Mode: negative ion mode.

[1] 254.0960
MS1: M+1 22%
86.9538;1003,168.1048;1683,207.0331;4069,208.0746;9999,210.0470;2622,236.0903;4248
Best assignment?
Best ion formula, uncertain: C9H17O8-. The selected precursor is its M+1 isotope peak. RT 21.3 min. CE 35.

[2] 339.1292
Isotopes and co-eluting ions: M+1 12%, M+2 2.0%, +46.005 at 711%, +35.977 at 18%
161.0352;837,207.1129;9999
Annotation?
The ion is C13H23O10-. A better scan would help confirm this. Much of the strong signal is not assigned to this ion. RT 21.3 min. CE 35.

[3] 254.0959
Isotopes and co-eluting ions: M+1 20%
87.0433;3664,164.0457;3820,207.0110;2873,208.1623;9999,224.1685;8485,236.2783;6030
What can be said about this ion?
Best ion formula, uncertain: C9H17O8-. The selected precursor is its M+1 isotope peak. RT 21.3 min. CE 35.

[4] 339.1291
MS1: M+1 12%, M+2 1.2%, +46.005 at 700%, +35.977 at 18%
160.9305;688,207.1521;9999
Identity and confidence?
The ion is C13H23O10-. A better scan would help confirm this. Much of the strong signal is not assigned to this ion. RT 21.4 min. CE 35.

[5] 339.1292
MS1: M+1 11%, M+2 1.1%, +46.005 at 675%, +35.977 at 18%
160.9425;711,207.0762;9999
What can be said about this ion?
The ion is C13H23O10-. A better scan would help confirm this. Much of the strong signal is not assigned to this ion. RT 21.4 min. CE 35.

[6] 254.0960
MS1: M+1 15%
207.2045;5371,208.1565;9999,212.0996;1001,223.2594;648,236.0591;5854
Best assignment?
Best ion formula, uncertain: C9H17O8-. The selected precursor is its M+1 isotope peak. RT 21.4 min. CE 35.

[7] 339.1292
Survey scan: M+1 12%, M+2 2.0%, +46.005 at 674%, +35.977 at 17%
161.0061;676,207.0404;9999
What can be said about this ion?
The ion is C13H23O10-. A better scan would help confirm this. Much of the strong signal is not assigned to this ion. RT 21.4 min. CE 35.

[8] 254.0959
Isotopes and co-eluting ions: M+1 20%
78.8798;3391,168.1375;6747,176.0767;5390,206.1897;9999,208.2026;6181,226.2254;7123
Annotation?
Best ion formula, uncertain: C9H17O8-. The selected precursor is its M+1 isotope peak. RT 21.4 min. CE 35.

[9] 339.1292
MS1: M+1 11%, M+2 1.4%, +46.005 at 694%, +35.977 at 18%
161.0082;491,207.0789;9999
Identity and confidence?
The ion is C13H23O10-. A better scan would help confirm this. Much of the strong signal is not assigned to this ion. RT 21.4 min. CE 35.

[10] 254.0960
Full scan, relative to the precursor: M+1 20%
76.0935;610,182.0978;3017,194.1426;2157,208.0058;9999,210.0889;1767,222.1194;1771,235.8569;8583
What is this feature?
Best ion formula, uncertain: C9H17O8-. The selected precursor is its M+1 isotope peak. RT 21.5 min. CE 35.

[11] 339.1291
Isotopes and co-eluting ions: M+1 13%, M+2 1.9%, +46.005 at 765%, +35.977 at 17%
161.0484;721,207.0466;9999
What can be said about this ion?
The ion is C13H23O10-. A better scan would help confirm this. Much of the strong signal is not assigned to this ion. RT 21.5 min. CE 35.

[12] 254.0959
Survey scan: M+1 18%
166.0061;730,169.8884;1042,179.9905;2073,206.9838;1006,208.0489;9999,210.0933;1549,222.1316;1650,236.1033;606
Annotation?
Best ion formula, uncertain: C9H17O8-. The selected precursor is its M+1 isotope peak. RT 21.5 min. CE 35.

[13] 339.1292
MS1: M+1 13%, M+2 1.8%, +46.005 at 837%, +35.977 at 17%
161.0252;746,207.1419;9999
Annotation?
The ion is C13H23O10-. A better scan would help confirm this. Much of the strong signal is not assigned to this ion. RT 21.5 min. CE 35.

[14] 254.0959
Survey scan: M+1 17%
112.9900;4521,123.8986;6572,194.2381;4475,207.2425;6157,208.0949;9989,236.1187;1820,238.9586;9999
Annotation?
Best ion formula, uncertain: C9H17O8-. The selected precursor is its M+1 isotope peak. RT 21.5 min. CE 35.

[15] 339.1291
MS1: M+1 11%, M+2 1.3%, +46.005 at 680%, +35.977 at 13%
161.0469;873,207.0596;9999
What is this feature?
The ion is C13H23O10-. A better scan would help confirm this. Much of the strong signal is not assigned to this ion. RT 21.5 min. CE 35.

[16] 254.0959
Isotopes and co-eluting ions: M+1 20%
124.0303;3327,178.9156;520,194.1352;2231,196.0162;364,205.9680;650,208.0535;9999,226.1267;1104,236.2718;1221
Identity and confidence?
Best ion formula, uncertain: C9H17O8-. The selected precursor is its M+1 isotope peak. RT 21.6 min. CE 35.

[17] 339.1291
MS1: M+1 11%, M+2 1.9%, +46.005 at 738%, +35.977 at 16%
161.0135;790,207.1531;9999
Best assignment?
The ion is C13H23O10-. A better scan would help confirm this. Much of the strong signal is not assigned to this ion. RT 21.6 min. CE 35.

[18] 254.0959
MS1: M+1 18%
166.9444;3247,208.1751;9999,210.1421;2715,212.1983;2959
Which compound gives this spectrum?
Best ion formula, uncertain: C9H17O8-. The selected precursor is its M+1 isotope peak. RT 21.6 min. CE 35.

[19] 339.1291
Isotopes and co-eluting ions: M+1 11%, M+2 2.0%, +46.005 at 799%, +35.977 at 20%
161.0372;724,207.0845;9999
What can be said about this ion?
The ion is C13H23O10-. A better scan would help confirm this. Much of the strong signal is not assigned to this ion. RT 21.6 min. CE 35.

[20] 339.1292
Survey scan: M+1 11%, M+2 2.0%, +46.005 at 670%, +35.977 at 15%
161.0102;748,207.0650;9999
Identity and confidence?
The ion is C13H23O10-. A better scan would help confirm this. RT 21.6 min. CE 35.

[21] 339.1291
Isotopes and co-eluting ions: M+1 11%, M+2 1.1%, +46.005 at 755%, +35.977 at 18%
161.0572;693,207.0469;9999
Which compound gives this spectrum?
The ion is C13H23O10-. A better scan would help confirm this. Much of the strong signal is not assigned to this ion. RT 21.7 min. CE 35.

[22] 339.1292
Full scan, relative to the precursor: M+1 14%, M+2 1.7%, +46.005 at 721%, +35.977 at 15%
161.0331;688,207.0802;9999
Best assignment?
The ion is C13H23O10-. A better scan would help confirm this. Much of the strong signal is not assigned to this ion. RT 21.7 min. CE 35.

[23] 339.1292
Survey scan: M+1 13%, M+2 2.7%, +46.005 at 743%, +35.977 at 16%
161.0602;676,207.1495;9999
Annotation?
The ion is C13H23O10-. A better scan would help confirm this. Much of the strong signal is not assigned to this ion. RT 21.7 min. CE 35.

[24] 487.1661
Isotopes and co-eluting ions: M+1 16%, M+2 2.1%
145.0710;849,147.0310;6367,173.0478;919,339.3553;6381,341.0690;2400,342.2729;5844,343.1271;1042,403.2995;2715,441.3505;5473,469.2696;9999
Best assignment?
Best ion formula, uncertain: C18H31O15-. A better scan would help confirm this. Much of the strong signal is not assigned to this ion. RT 21.7 min. CE 35.

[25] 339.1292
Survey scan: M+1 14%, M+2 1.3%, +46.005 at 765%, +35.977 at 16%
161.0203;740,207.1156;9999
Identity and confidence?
The ion is C13H23O10-. A better scan would help confirm this. Much of the strong signal is not assigned to this ion. RT 21.8 min. CE 35.

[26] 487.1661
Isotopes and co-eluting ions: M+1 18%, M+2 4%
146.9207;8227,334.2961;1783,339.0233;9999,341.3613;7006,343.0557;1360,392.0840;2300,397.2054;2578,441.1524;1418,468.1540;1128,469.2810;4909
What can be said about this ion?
Best ion formula, uncertain: C18H31O15-. A better scan would help confirm this. Much of the strong signal is not assigned to this ion. RT 21.8 min. CE 35.

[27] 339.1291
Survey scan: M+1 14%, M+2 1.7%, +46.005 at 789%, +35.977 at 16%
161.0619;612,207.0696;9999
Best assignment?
The ion is C13H23O10-. A better scan would help confirm this. Much of the strong signal is not assigned to this ion. RT 21.8 min. CE 35.

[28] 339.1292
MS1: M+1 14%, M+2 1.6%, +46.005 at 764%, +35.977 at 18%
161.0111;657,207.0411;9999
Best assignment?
The ion is C13H23O10-. A better scan would help confirm this. Much of the strong signal is not assigned to this ion. RT 21.8 min. CE 35.

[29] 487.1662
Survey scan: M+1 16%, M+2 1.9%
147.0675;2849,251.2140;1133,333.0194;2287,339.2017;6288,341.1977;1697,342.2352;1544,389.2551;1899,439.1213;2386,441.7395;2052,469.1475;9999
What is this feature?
Best ion formula, uncertain: C18H31O15-. A better scan would help confirm this. Much of the strong signal is not assigned to this ion. RT 21.8 min. CE 35.

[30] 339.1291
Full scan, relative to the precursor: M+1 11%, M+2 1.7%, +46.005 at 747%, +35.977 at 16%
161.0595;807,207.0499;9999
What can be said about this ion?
The ion is C13H23O10-. A better scan would help confirm this. RT 21.9 min. CE 35.

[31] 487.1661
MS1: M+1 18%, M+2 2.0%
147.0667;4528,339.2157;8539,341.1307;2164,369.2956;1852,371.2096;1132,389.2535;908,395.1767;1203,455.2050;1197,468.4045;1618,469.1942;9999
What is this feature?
Best ion formula, uncertain: C18H31O15-. Much of the strong signal is not assigned to this ion. RT 21.9 min. CE 35.

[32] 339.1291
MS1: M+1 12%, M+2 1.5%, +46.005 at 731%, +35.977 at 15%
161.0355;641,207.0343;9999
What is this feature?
The ion is C13H23O10-. A better scan would help confirm this. RT 21.9 min. CE 35.

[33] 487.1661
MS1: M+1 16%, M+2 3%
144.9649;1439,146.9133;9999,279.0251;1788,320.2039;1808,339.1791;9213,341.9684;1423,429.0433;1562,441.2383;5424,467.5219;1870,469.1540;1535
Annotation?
Best ion formula, uncertain: C18H31O15-. A better scan would help confirm this. Much of the strong signal is not assigned to this ion. RT 21.9 min. CE 35.

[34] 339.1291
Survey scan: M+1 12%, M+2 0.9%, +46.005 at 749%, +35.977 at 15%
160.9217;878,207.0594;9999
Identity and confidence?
The ion is C13H23O10-. A better scan would help confirm this. Much of the strong signal is not assigned to this ion. RT 21.9 min. CE 35.

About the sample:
Listed for the study as a whole: Petroselinum crispum, blank sample
Acquired on: LTQ-FT (Thermo Fisher Scientific)
Sample: cultivar: Paramount; treatment: cultivation shelf grown; organism: Petroselinum crispum; tissue: shoot
Title: LC-MS analysis of parsley
